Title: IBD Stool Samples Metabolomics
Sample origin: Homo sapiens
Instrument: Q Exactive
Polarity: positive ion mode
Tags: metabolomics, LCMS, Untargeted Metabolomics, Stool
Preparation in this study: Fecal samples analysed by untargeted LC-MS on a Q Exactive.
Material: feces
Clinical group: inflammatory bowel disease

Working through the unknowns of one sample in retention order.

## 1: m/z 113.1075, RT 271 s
55.055 ... 9% "C4H7+ loss of C2H6N2"
56.050 ... 3%
56.968 ... 3%
58.066 ... 14% "C3H8N+ loss of C3H5N"
59.061 ... 4%
62.024 ... 6%
68.050 ... 21% "C4H6N+ loss of C2H7N"
69.045 ... 7% "C3H5N2+ loss of C3H8"
69.070 ... 9% "C5H9+ loss of CH4N2"
70.065 ... 89% "C4H8N+ loss of C2H5N"
71.029 ... 100%
71.086 ... 4% "C5H11+ loss of CH2N2"
72.081 ... 46% "C4H10N+ loss of C2H3N"
72.937 ... 19%
79.054 ... 15%
80.035 ... 15%
83.926 ... 4%
85.076 ... 17% "C4H9N2+ loss of C2H4"
86.060 ... 9%
86.097 ... 4%
90.948 ... 12%
91.888 ... 4%
96.045 ... 10%
96.081 ... 92% "C6H10N+ loss of NH3"
97.084 ... 6%
113.108 ... 41% "C6H13N2+ precursor"
Annotation?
Ion formula C6H13N2+; adduct and structure open. Confidence 1.00.

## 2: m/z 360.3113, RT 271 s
62.061 ... 100% "C2H8NO+"
66.907 ... 10%
81.070 ... 25% "C6H9+"
85.029 ... 12% "C4H5O2+"
88.028 ... 12%
95.086 ... 20% "C7H11+"
109.102 ... 16% "C8H13+"
115.853 ... 14%
119.086 ... 12% "C9H11+"
123.081 ... 16% "C8H11O+"
139.037 ... 64%
146.002 ... 13%
176.950 ... 12%
213.982 ... 13%
245.151 ... 18%
324.290 ... 51% "C20H38NO2+ loss of 2 H2O"
343.658 ... 16%
Annotation?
Best ion formula, uncertain: C20H42NO4+. Confidence 0.82.
Structure candidates for C20H41NO4 [M+H]+, most likely first: 9,10-dihydroxy-N-(2-hydroxyethyl)octadecanamide, CCCCCCCCC(O)C(O)CCCCCCCC(=O)NCCO, p=30% | none of these, p=70%

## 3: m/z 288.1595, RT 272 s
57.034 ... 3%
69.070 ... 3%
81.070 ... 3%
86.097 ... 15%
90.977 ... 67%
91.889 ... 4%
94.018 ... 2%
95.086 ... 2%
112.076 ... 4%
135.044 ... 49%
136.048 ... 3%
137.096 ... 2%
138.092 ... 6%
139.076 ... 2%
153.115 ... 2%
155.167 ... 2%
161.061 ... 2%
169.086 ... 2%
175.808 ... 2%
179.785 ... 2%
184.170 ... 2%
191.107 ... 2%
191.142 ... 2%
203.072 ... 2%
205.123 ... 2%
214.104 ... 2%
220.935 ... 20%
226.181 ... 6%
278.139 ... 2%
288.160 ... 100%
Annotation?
[M+H]+ of C17H21NO3, probably Piperanine, O=C(C=CCCc1ccc2c(c1)OCO2)N1CCCCC1.

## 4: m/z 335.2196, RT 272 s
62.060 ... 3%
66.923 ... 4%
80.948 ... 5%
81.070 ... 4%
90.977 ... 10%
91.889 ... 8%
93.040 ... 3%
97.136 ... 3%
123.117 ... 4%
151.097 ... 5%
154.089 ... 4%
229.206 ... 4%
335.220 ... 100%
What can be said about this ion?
Best ion formula, uncertain: C18H32NaO4+. Another ion of the same compound would help confirm this.

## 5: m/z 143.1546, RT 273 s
55.055 ... 3%
56.965 ... 3%
58.066 ... 4%
59.061 ... 2%
60.045 ... 2%
62.930 ... 11%
70.065 ... 3%
72.081 ... 48% "C4H10N+ loss of C4H9N"
73.085 ... 2%
79.018 ... 9%
81.070 ... 3%
84.045 ... 2%
84.081 ... 3%
84.960 ... 47%
85.029 ... 4%
85.076 ... 8% "C4H9N2+ loss of C4H10"
86.097 ... 7% "C5H12N+ loss of C3H7N"
88.023 ... 6%
98.060 ... 8%
98.097 ... 36% "C6H12N+ loss of C2H7N"
100.112 ... 100% "C6H14N+ loss of C2H5N"
101.071 ... 5%
101.116 ... 5%
102.970 ... 7%
103.956 ... 21%
113.108 ... 4%
114.115 ... 93%
115.119 ... 6%
115.123 ... 3%
116.107 ... 2%
116.972 ... 4%
120.024 ... 7%
120.981 ... 4%
121.966 ... 93%
143.155 ... 20% "C8H19N2+ precursor"
Which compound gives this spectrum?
Ion C8H19N2+, likely [M+H]+ of C8H18N2; structure open. Confidence 0.80.

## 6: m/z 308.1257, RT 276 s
55.085 ... 5%
69.070 ... 8% "C5H9+"
72.909 ... 6%
81.070 ... 7% "C6H9+"
85.029 ... 9% "C4H5O2+"
90.977 ... 9%
91.888 ... 12%
91.891 ... 10%
105.066 ... 6%
114.850 ... 7%
122.013 ... 8%
147.044 ... 46% "C9H7O2+ loss of C8H12NNaO"
151.076 ... 9% "C9H11O2+ loss of C8H8NNaO"
201.127 ... 7%
203.093 ... 7% "C10H14NNaO2+•"
208.140 ... 7%
225.091 ... 16% "C15H13O2+ loss of C2H6NNaO"
297.973 ... 7%
308.126 ... 100% "C17H19NNaO3+ precursor"
Identity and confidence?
Best ion formula, uncertain: C17H19NNaO3+. Confidence 0.71.
Structure candidates for C17H19NO3 [M+Na]+, most likely first: Piperine, O=C(C=CC=Cc1ccc2c(c1)OCO2)N1CCCCC1, p=12% | 3,4-dimethoxy-N-[(4-methylphenyl)methyl]benzamide, COc1ccc(C(=O)NCc2ccc(C)cc2)cc1OC, p=4% | none of these, p=84%

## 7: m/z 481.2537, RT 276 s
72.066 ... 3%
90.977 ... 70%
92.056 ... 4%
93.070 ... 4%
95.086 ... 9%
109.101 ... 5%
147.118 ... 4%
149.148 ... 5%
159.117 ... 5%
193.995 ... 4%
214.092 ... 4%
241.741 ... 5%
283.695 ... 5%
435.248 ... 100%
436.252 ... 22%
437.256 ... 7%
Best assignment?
Losses from the precursor: CH2O2 to 435.248. Small ions: 109.101 C8H13+, 95.086 C7H11+.

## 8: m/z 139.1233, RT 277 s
56.943 ... 1%
56.965 ... 5%
70.066 ... 5% "C4H8N+ loss of C4H7N"
72.937 ... 2%
74.097 ... 19% "C4H12N+ loss of C4H3N"
81.070 ... 1% "C6H9+ loss of C2H6N2"
84.081 ... 1% "C5H10N+ loss of C3H5N"
85.028 ... 1%
91.890 ... 2%
94.065 ... 1% "C6H8N+ loss of C2H7N"
95.049 ... 2%
95.060 ... 1% "C5H7N2+ loss of C3H8"
96.081 ... 1% "C6H10N+ loss of C2H5N"
97.065 ... 2%
97.076 ... 2% "C5H9N2+ loss of C3H6"
98.060 ... 3%
98.097 ... 6% "C6H12N+ loss of C2H3N"
98.961 ... 1%
108.044 ... 1%
109.029 ... 1%
111.092 ... 5% "C6H11N2+ loss of C2H4"
111.969 ... 3%
112.039 ... 2%
113.964 ... 6%
116.972 ... 6%
121.040 ... 4%
121.065 ... 1%
122.060 ... 3%
122.096 ... 1% "C8H12N+ loss of NH3"
123.055 ... 2%
123.081 ... 1%
124.112 ... 2%
125.108 ... 1% "C7H13N2+ loss of CH2"
126.055 ... 1%
131.974 ... 1%
139.123 ... 100% "C8H15N2+ precursor"
What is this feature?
Best ion formula, uncertain: C8H15N2+. A better scan would help confirm this. Confidence 0.87.

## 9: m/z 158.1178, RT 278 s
55.935 ... 13%
56.050 ... 17% "C3H6N+ loss of C5H10O2"
57.070 ... 9% "C4H9+ loss of C4H7NO2"
69.070 ... 13% "C5H9+ loss of C3H7NO2"
70.065 ... 30% "C4H8N+ loss of C4H8O2"
72.081 ... 100% "C4H10N+ loss of C4H6O2"
72.937 ... 10%
78.997 ... 6%
86.097 ... 42% "C5H12N+ loss of C3H4O2"
90.948 ... 5%
90.977 ... 75%
95.086 ... 6% "C7H11+ loss of CH5NO2"
97.008 ... 33%
97.065 ... 15% "C6H9O+ loss of C2H7NO"
98.060 ... 8% "C5H8NO+ loss of C3H8O"
98.097 ... 57% "C6H12N+ loss of C2H4O2"
100.112 ... 6% "C6H14N+ loss of C2H2O2"
102.055 ... 18% "C4H8NO2+ loss of C4H8"
102.091 ... 40% "C5H12NO+ loss of C3H4O"
106.992 ... 53%
112.076 ... 14% "C6H10NO+ loss of C2H6O"
112.112 ... 67% "C7H14N+ loss of CH2O2"
113.060 ... 8% "C6H9O2+ loss of C2H7N"
113.964 ... 22%
114.092 ... 19% "C6H12NO+ loss of C2H4O"
114.128 ... 6% "C7H16N+ loss of CO2"
115.123 ... 12%
125.003 ... 61%
128.951 ... 27%
131.975 ... 16%
135.946 ... 12%
140.071 ... 9%
140.108 ... 6% "C8H14NO+ loss of H2O"
141.139 ... 27%
146.962 ... 7%
158.118 ... 41% "C8H16NO2+ precursor"
Which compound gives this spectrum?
Ion C8H16NO2+, likely [M+H]+ of C8H15NO2; structure open. Confidence 0.81.

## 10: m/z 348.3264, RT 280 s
58.066 ... 11% "C3H8N+"
82.945 ... 8%
90.977 ... 6%
91.889 ... 9%
95.086 ... 9% "C7H11+"
117.070 ... 10% "C9H9+"
119.086 ... 6% "C9H11+"
127.132 ... 6%
135.081 ... 72% "C9H11O+"
151.097 ... 5%
212.238 ... 22% "C14H30N+ loss of C9H12O"
264.890 ... 7%
300.125 ... 6%
308.126 ... 77%
309.130 ... 11%
315.304 ... 6%
333.199 ... 6%
348.326 ... 100% "C23H42NO+ precursor"
What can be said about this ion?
Ion formula C23H42NO+; adduct and structure open. Class: Benzene and substituted derivatives. A better scan would help confirm this. Confidence 0.98.

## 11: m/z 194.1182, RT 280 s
58.066 ... 16% "C3H8N+ loss of C8H8O2"
70.066 ... 7% "C4H8N+ loss of C7H8O2"
85.946 ... 8%
89.060 ... 89%
93.070 ... 12% "C7H9+ loss of C4H7NO2"
94.873 ... 5%
96.895 ... 7%
100.076 ... 7% "C5H10NO+ loss of C6H6O"
103.956 ... 6%
107.070 ... 7%
107.086 ... 12% "C8H11+ loss of C3H5NO2"
112.006 ... 9%
113.941 ... 5%
113.964 ... 14%
124.087 ... 7%
125.965 ... 12%
126.972 ... 16%
129.153 ... 5%
130.017 ... 35%
131.951 ... 13%
131.974 ... 8%
133.087 ... 27%
135.045 ... 51% "C8H7O2+ loss of C3H9N"
135.081 ... 8% "C9H11O+ loss of C2H5NO"
135.117 ... 73% "C10H15+ loss of CHNO2"
136.121 ... 7%
140.952 ... 6%
149.060 ... 26% "C9H9O2+ loss of C2H7N"
149.962 ... 18%
151.097 ... 6%
154.050 ... 23%
154.087 ... 8% "C8H12NO2+ loss of C3H4"
170.973 ... 7%
172.978 ... 20%
178.050 ... 13%
194.118 ... 100% "C11H16NO2+ precursor"
Identity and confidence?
Best ion formula, uncertain: C11H16NO2+. A better scan would help confirm this. Confidence 0.78.
Structure candidates, most likely first: (3-carboxyphenyl)methyl-trimethylazanium, C[N+](C)(C)Cc1cccc(C(=O)O)c1 as [M]+, p=24% | (4-carboxyphenyl)methyl-trimethylazanium, C[N+](C)(C)Cc1ccc(C(=O)O)cc1 as [M]+, p=13% | 1,3-Benzodioxolylbutanamine, CCC(N)Cc1ccc2c(c1)OCO2 as [M+H]+, p=5% | none of these, p=58%

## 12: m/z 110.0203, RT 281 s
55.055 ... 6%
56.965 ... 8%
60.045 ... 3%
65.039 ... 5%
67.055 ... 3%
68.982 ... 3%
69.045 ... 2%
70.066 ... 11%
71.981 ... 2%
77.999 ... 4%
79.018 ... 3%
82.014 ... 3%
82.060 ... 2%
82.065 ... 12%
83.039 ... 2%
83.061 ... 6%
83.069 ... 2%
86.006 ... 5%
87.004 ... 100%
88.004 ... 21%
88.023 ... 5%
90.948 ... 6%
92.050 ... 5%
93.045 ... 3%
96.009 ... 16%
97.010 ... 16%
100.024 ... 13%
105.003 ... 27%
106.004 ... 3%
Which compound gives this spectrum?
Probably not a sample metabolite as such: magnesium adduct ion, MgC2H4N3O+. Confidence 0.91.

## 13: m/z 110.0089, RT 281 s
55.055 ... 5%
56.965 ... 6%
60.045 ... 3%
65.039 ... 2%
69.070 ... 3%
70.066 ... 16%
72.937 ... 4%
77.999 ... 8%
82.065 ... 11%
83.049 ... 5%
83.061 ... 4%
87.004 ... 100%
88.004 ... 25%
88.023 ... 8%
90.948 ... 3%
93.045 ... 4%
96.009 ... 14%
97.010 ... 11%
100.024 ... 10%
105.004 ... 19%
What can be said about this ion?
Probably not a sample metabolite as such: magnesium adduct ion, MgC3H4NO2+. Confidence 0.94.

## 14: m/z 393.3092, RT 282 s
57.070 ... 3% "C4H9+"
60.081 ... 1%
71.086 ... 4% "C5H11+"
80.948 ... 2%
81.070 ... 2%
85.029 ... 11% "C4H5O2+"
91.889 ... 2%
109.102 ... 2%
126.053 ... 62% "C4H9NNaO2+"
127.056 ... 2%
149.024 ... 17%
150.027 ... 7%
268.264 ... 26% "C17H34NO+ loss of C4H8NNaO2"
269.268 ... 4%
290.246 ... 43% "C17H33NNaO+ loss of C4H9NO2"
291.249 ... 9%
335.304 ... 58% "C19H40N2NaO+ loss of C2H2O2"
336.307 ... 11%
349.321 ... 2%
393.309 ... 100% "C21H42N2NaO3+ precursor"
Which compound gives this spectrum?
Likely Myristamidopropyl betaine, CCCCCCCCCCCCCC(=O)NCCC[N+](C)(C)CC(=O)[O-] or a close isomer (C21H42N2O3, [M+Na]+). Class: Carboxylic acids and derivatives. Confidence 0.71.
Structure candidates for C21H42N2O3 [M+Na]+, most likely first: Myristamidopropyl betaine, CCCCCCCCCCCCCC(=O)NCCC[N+](C)(C)CC(=O)[O-], p=71% | none of these, p=29%

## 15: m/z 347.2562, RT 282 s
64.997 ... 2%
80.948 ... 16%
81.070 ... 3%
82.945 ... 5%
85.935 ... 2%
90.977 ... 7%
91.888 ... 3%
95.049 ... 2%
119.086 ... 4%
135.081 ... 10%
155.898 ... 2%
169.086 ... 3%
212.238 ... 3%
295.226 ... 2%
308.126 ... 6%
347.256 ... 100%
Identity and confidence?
Small ions: 169.086 C9H13O3+, 135.081 C9H11O+, 119.086 C9H11+, 95.049 C6H7O+, 81.070 C6H9+.

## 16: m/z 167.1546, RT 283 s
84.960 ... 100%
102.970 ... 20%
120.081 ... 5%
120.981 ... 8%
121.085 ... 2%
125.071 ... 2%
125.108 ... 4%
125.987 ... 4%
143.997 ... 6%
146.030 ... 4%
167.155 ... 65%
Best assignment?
Best ion formula, uncertain: C10H19N2+. This spectrum alone may not be enough to confirm it. Much of the strong signal is not assigned to this ion.
